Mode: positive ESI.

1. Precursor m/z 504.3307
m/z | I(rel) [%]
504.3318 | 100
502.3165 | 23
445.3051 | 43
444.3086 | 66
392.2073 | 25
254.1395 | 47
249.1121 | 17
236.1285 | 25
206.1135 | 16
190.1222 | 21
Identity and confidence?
Best ion formula, uncertain: C29H46NO6+. Confidence 0.58. It comes off at 8.8 min.
Peak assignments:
  m/z 504.3318 C29H46NO6+ precursor
  m/z 444.3086 C27H42NO4+ loss of C2H4O2
  m/z 392.2073 C21H30NO6+
  m/z 254.1395 C13H20NO4+
  m/z 249.1121 C14H17O4+
  m/z 236.1285 C13H18NO3+
  m/z 190.1222 C12H16NO+

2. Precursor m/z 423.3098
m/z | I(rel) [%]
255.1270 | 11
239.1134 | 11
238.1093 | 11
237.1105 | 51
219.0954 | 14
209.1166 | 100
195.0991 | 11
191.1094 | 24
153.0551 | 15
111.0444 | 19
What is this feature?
Best ion formula, uncertain: C25H43O5+. Confidence 0.84. It comes off at 9.0 min.
Peak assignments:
  m/z 237.1105 C13H17O4+
  m/z 209.1166 C12H17O3+
  m/z 153.0551 C8H9O3+
  m/z 111.0444 C6H7O2+

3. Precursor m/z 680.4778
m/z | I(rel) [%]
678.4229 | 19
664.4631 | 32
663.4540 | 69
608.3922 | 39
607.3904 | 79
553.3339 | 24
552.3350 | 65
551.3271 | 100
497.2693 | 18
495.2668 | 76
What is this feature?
[M+NH4]+ of C42H63O4P; a weak lead is Tris(2,4-di-tert-butylphenyl)phosphate, CC(C)(C)c1ccc(OP(=O)(Oc2ccc(C(C)(C)C)cc2C(C)(C)C)Oc2ccc(C(C)(C)C)cc2C(C)(C)C)c(C(C)(C)C)c1 or something close to it. Confidence 0.58. It comes off at 9.3 min.
Ranked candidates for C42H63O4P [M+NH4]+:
  Tris(2,4-di-tert-butylphenyl)phosphate, CC(C)(C)c1ccc(OP(=O)(Oc2ccc(C(C)(C)C)cc2C(C)(C)C)Oc2ccc(C(C)(C)C)cc2C(C)(C)C)c(C(C)(C)C)c1 0.43
  something else 0.57
Peak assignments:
  m/z 663.4540 C42H64O4P+ loss of NH3
  m/z 607.3904 C38H56O4P+ loss of C4H11N
  m/z 551.3271 C34H48O4P+
  m/z 495.2668 C30H40O4P+

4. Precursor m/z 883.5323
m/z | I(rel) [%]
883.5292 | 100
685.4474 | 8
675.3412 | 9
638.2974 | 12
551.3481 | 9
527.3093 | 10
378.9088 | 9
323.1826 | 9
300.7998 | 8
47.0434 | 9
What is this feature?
Best ion formula, uncertain: C45H81NaO13P+. This ion alone may not settle the call. It comes off at 9.5 min.

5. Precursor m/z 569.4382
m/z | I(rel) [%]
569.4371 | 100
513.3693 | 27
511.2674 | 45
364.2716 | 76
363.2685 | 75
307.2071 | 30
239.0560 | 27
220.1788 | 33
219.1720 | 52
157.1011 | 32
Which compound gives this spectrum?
Low-mass fragments fit 157.1011 C12H13+. No confident formula. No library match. It comes off at 9.5 min.

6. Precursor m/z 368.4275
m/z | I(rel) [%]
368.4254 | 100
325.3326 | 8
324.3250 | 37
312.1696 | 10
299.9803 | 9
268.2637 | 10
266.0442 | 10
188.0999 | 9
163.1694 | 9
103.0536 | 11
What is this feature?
Best ion formula, uncertain: C25H54N+. A better scan would help confirm this. It comes off at 9.6 min.

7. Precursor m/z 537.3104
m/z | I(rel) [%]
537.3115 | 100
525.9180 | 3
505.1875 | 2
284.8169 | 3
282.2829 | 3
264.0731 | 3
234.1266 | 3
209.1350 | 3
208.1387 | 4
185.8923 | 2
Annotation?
Best ion formula, uncertain: C31H47NaO4P+. This ion alone may not settle the call. It comes off at 9.6 min.

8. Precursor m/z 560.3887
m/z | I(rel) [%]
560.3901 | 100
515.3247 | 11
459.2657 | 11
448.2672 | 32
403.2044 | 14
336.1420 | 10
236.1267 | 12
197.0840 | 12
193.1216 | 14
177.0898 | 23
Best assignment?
Best ion formula, uncertain: C31H55NNaO6+. A better scan would help confirm this. Confidence 0.59. It comes off at 9.6 min.
Peak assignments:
  m/z 560.3901 C31H55NNaO6+ precursor
  m/z 448.2672 C23H39NNaO6+
  m/z 403.2044 C21H32NaO6+
  m/z 336.1420 C15H23NNaO6+
  m/z 193.1216 C12H17O2+
  m/z 177.0898 C11H13O2+

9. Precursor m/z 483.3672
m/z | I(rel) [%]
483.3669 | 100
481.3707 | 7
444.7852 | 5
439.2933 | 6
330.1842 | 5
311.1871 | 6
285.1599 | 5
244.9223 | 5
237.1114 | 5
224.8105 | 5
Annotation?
Best ion formula, uncertain: C26H52NaO6+. This ion alone may not settle the call. It comes off at 9.7 min.

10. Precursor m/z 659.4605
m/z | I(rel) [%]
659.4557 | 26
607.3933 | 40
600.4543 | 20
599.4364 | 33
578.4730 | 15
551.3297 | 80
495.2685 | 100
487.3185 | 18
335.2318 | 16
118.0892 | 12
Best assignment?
Best ion formula, uncertain: C36H64N2NaO7+. A better scan would help confirm this. Some main peaks are unassigned, so the spectrum may be mixed. It comes off at 9.7 min.

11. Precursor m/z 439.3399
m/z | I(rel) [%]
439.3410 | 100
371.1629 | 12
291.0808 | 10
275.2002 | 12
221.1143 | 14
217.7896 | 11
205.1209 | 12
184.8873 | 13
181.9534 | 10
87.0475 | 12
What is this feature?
Best ion formula, uncertain: C24H48NaO5+. This ion alone may not settle the call. It comes off at 9.7 min.

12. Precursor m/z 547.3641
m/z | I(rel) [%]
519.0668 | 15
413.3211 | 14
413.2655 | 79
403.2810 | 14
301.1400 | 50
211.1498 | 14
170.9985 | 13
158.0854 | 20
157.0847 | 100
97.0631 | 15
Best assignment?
Best ion formula, uncertain: C32H51O7+. Confidence 0.63. It comes off at 9.9 min.
Peak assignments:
  m/z 413.3211 C31H41+
  m/z 413.2655 C26H37O4+
  m/z 403.2810 C25H39O4+
  m/z 301.1400 C18H21O4+
  m/z 157.0847 C8H13O3+
  m/z 97.0631 C6H9O+

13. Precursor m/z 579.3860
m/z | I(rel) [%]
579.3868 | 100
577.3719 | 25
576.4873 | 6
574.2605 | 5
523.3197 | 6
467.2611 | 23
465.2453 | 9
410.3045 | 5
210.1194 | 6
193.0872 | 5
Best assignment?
Losses from the precursor: C4H8 to 523.3197. No confident formula. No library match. It comes off at 9.9 min.

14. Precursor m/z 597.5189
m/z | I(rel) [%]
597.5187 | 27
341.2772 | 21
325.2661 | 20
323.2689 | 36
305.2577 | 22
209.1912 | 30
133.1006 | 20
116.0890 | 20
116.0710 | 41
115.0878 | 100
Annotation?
Low-mass fragments fit 133.1006 C10H13+, 116.0710 C5H10NO2+. No confident formula. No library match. It comes off at 10.0 min.

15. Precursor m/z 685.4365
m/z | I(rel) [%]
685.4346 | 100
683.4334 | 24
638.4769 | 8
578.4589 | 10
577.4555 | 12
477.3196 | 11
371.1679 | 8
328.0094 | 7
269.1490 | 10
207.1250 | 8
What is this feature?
Best ion formula, uncertain: C42H63NaO4P+. This ion alone may not settle the call. It comes off at 10.0 min.

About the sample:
Study organism: Homo sapiens
MS platform: maXis
Preparation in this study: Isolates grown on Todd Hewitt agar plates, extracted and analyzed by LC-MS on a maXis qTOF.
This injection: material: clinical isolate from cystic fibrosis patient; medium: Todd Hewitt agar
Title: CF Strains Todd Hewitt Agar
Tags: Cystic fibrosis, bacterial isolates
Accession: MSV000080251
